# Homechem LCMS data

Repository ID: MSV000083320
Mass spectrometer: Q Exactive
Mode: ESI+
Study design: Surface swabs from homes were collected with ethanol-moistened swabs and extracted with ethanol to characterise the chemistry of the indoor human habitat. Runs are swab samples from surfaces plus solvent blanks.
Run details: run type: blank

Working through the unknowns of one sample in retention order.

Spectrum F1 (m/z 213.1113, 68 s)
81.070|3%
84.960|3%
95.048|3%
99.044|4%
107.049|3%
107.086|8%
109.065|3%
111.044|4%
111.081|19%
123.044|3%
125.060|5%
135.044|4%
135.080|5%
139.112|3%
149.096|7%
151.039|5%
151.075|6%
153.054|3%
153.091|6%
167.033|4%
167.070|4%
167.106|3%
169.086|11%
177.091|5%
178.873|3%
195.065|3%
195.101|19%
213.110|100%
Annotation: Neutral losses: H2O to 195.101, 2 H2O to 177.091, C2H4O2 to 153.091, CH2O2 + H2O to 149.096. Small ions: 153.091 C9H13O2+, 149.096 C10H13O+, 139.112 C9H15O+, 125.060 C7H9O2+, 123.044 C7H7O2+, 111.081 C7H11O+, 111.044 C6H7O2+, 109.065 C7H9O+, 107.086 C8H11+, 107.049 C7H7O+, 99.044 C5H7O2+, 81.070 C6H9+.

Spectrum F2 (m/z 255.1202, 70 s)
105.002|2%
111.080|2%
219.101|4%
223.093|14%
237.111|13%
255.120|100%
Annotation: Ion formula probably C11H20NaO5+.
Annotated peaks: 111.080: C7H11O+ loss of C4H9NaO4 | 223.093: C10H16NaO4+ loss of CH4O | 237.111: C11H18NaO4+ loss of H2O | 255.120: precursor

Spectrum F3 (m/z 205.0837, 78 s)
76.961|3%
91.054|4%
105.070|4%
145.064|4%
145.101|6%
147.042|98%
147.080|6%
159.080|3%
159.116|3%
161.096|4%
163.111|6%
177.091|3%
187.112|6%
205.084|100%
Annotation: Ion formula probably C10H14NaO3+.
Annotated peaks: 91.054: C7H7+ loss of C3H7NaO3 | 147.042: C7H8NaO2+ loss of C3H6O | 147.080: C10H11O+ loss of H3NaO2 | 205.084: precursor
Ranked candidates for C10H14O3 [M+Na]+: 2,2,6-trimethyl-7,7a-dihydro-3aH-1,3-benzodioxol-4-one, CC1=CC(=O)C2OC(C)(C)OC2C1 (0.09) | 2,2-dimethyl-4,4a,8,8a-tetrahydro-1,3-benzodioxin-5-one, CC1(C)OCC2C(=O)C=CCC2O1 (0.07) | 5-[(4S)-2,2-dimethyl-1,3-dioxolan-4-yl]penta-2,4-dienal, CC1(C)OCC(C=CC=CC=O)O1 (0.06) | 2,2,3a-trimethyl-4,7a-dihydro-1,3-benzodioxol-5-one, CC1(C)OC2C=CC(=O)CC2(C)O1 (0.04) | 2,2,7a-trimethyl-3a,4-dihydro-1,3-benzodioxol-5-one, CC1(C)OC2CC(=O)C=CC2(C)O1 (0.03) | other (0.71)

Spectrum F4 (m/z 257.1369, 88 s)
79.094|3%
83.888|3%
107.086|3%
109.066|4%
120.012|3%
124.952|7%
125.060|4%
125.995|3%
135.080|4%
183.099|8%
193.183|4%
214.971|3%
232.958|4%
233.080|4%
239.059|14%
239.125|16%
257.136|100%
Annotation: Ion formula probably C11H22NaO5+. A better scan would help confirm this.

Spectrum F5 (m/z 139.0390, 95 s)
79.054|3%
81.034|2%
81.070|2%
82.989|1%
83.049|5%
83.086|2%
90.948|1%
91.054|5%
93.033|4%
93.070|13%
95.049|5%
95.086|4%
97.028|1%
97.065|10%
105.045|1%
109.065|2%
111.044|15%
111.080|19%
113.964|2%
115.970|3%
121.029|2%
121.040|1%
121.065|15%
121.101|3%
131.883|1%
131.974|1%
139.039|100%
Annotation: Composition C7H7O3+; not identified further.

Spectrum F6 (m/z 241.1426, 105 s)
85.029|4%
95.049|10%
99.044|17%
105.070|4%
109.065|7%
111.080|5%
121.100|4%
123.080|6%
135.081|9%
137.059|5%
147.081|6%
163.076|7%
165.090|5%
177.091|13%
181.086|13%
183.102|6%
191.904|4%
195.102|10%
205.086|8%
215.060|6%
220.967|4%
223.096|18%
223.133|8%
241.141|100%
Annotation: Neutral losses: H2O to 223.133. Small ions: 111.080 C7H11O+, 109.065 C7H9O+, 105.070 C8H9+, 99.044 C5H7O2+, 95.049 C6H7O+, 85.029 C4H5O2+.

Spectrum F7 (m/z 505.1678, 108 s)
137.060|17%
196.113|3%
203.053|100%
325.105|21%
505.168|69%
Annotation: [M+Na]+ of C23H30O11; a weak lead is Hovetrichoside A, COc1cc(C(CO)C(OC2OC(CO)C(O)C(O)C2O)c2ccc(O)c(OC)c2)ccc1O or something close to it. Likely class: Stilbenes.
Annotated peaks: 137.060: C8H9O2+ | 203.053: C6H12NaO6+ | 325.105: C17H18NaO5+ loss of C6H12O6 | 505.168: precursor
Ranked candidates for C23H30O11 [M+Na]+: Hovetrichoside A, COc1cc(C(CO)C(OC2OC(CO)C(O)C(O)C2O)c2ccc(O)c(OC)c2)ccc1O (0.60) | other (0.40)

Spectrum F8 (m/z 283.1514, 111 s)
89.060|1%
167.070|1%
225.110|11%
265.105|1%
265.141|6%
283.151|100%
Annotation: Ion formula probably C13H24NaO5+.
Annotated peaks: 89.060: C4H9O2+ loss of C9H15NaO3 | 225.110: C10H18NaO4+ loss of C3H6O | 265.141: C13H22NaO4+ loss of H2O | 283.151: precursor
Ranked candidates for C13H24O5 [M+Na]+: CCCCC1(OC)OOC(C)(C)CC1C(=O)OC (0.19) | CCCC(O)C1(C)CCC(O)(C(=O)O)C(C)(C)O1 (in silico) (0.10) | other (0.71)

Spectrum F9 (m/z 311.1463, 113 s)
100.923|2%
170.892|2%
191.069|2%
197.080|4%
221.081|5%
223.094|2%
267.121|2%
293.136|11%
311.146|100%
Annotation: Ion formula probably C14H24NaO6+.
Annotated peaks: 197.080: C10H13O4+ loss of C4H11NaO2 | 223.094: C10H16NaO4+ loss of C4H8O2 | 267.121: C12H20NaO5+ loss of C2H4O | 293.136: C14H22NaO5+ loss of H2O | 311.146: precursor

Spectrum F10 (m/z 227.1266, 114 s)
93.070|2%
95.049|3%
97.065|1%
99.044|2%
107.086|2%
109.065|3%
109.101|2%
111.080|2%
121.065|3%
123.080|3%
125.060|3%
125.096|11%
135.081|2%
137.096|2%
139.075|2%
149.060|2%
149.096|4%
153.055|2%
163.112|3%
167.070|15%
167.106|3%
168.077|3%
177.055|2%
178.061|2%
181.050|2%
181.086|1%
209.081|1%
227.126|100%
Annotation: Neutral losses: C2H4O2 to 167.106. Small ions: 163.112 C11H15O+, 153.055 C8H9O3+, 149.096 C10H13O+, 137.096 C9H13O+, 125.060 C7H9O2+, 121.065 C8H9O+, 111.080 C7H11O+, 109.101 C8H13+, 109.065 C7H9O+, 107.086 C8H11+, 99.044 C5H7O2+, 97.065 C6H9O+, 95.049 C6H7O+, 93.070 C7H9+.

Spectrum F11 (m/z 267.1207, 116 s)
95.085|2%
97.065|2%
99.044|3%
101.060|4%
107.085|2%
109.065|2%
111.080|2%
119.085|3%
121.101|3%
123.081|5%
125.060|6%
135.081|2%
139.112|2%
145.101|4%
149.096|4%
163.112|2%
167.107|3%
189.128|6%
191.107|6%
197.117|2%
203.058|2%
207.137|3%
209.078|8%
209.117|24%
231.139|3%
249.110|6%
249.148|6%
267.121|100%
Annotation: Ion C12H20NaO5+, likely [M+Na]+ of C12H20O5; structure open.
Annotated peaks: 95.085: C7H11+ loss of C5H9NaO5 | 97.065: C6H9O+ loss of C6H11NaO4 | 99.044: C5H7O2+ loss of C7H13NaO3 | 101.060: C5H9O2+ loss of C7H11NaO3 | 107.085: C8H11+ loss of C4H9NaO5 | 109.065: C7H9O+ loss of C5H11NaO4 | 111.080: C7H11O+ loss of C5H9NaO4 | 119.085: C9H11+ loss of C3H9NaO5 | 125.060: C7H9O2+ loss of C5H11NaO3 | 139.112: C9H15O+ loss of C3H5NaO4 | 145.101: C11H13+ loss of CH7NaO5 | 149.096: C10H13O+ loss of C2H7NaO4 | 163.112: C11H15O+ loss of CH5NaO4 | 167.107: C10H15O2+ loss of C2H5NaO3 | 191.107: C12H15O2+ loss of H5NaO3 | 197.117: C11H17O3+ loss of CH3NaO2 | 209.078: C9H14NaO4+ loss of C3H6O | 209.117: C12H17O3+ loss of H3NaO2 | 249.110: C12H18NaO4+ loss of H2O | 267.121: precursor

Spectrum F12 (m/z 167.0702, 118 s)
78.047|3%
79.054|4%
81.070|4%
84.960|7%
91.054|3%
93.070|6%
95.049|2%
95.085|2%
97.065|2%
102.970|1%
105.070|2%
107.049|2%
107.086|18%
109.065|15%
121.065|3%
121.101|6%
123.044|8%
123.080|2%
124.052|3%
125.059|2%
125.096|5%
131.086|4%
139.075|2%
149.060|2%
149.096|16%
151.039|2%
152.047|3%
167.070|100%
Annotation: Ion C9H11O3+, likely [M+H]+ of C9H10O3; structure open.
Annotated peaks: 78.047: C6H6+• | 79.054: C6H7+ loss of C3H4O3 | 81.070: C6H9+ loss of C3H2O3 | 91.054: C7H7+ loss of C2H4O3 | 93.070: C7H9+ loss of C2H2O3 | 95.049: C6H7O+ loss of C3H4O2 | 95.085: C7H11+ loss of C2O3 | 97.065: C6H9O+ loss of C3H2O2 | 105.070: C8H9+ loss of CH2O3 | 107.049: C7H7O+ loss of C2H4O2 | 109.065: C7H9O+ loss of C2H2O2 | 121.065: C8H9O+ loss of CH2O2 | 123.044: C7H7O2+ loss of C2H4O | 124.052: C7H8O2+• | 125.059: C7H9O2+ loss of C2H2O | 139.075: C8H11O2+ loss of CO | 149.060: C9H9O2+ loss of H2O | 151.039: C8H7O3+ loss of CH4 | 152.047: C8H8O3+• | 167.070: precursor

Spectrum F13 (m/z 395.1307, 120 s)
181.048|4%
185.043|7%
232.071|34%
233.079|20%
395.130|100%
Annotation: Likely Syringin, COc1cc(C=CCO)cc(OC)c1OC1OC(CO)C(O)C(O)C1O or a close isomer (C17H24O9, [M+Na]+). Likely class: Organooxygen compounds.
Annotated peaks: 185.043: C6H10NaO5+ | 232.071: C11H13NaO4+• | 233.079: C11H14NaO4+ loss of C6H10O5 | 395.130: precursor
Ranked candidates for C17H24O9 [M+Na]+: Syringin, COc1cc(C=CCO)cc(OC)c1OC1OC(CO)C(O)C(O)C1O (0.90) | other (0.10)

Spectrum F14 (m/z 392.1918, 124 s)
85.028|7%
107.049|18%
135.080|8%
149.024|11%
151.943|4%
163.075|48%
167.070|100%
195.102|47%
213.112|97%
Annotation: [M+NH4]+ of C17H26O9; a weak lead is Dihydrosyringin, COc1cc(CCCO)cc(OC)c1OC1OC(CO)C(O)C(O)C1O or something close to it.
Annotated peaks: 85.028: C4H5O2+ | 107.049: C7H7O+ | 149.024: C8H5O3+ | 163.075: C10H11O2+ | 167.070: C9H11O3+ | 195.102: C11H15O3+ loss of C6H15NO6 | 213.112: C11H17O4+ loss of C6H13NO5
Ranked candidates for C17H26O9 [M+NH4]+: Dihydrosyringin, COc1cc(CCCO)cc(OC)c1OC1OC(CO)C(O)C(O)C1O (0.61) | other (0.39)

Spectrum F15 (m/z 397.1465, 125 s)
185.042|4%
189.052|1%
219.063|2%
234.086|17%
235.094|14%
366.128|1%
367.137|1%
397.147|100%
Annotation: [M+Na]+ of C17H26O9; a weak lead is Dihydrosyringin, COc1cc(CCCO)cc(OC)c1OC1OC(CO)C(O)C(O)C1O or something close to it. Likely class: Organooxygen compounds.
Annotated peaks: 185.042: C6H10NaO5+ | 189.052: C9H10NaO3+ | 219.063: C10H12NaO4+ loss of C7H14O5 | 234.086: C11H15NaO4+• | 235.094: C11H16NaO4+ loss of C6H10O5 | 367.137: C16H24NaO8+ loss of CH2O | 397.147: precursor
Ranked candidates for C17H26O9 [M+Na]+: Dihydrosyringin, COc1cc(CCCO)cc(OC)c1OC1OC(CO)C(O)C(O)C1O (0.54) | other (0.46)
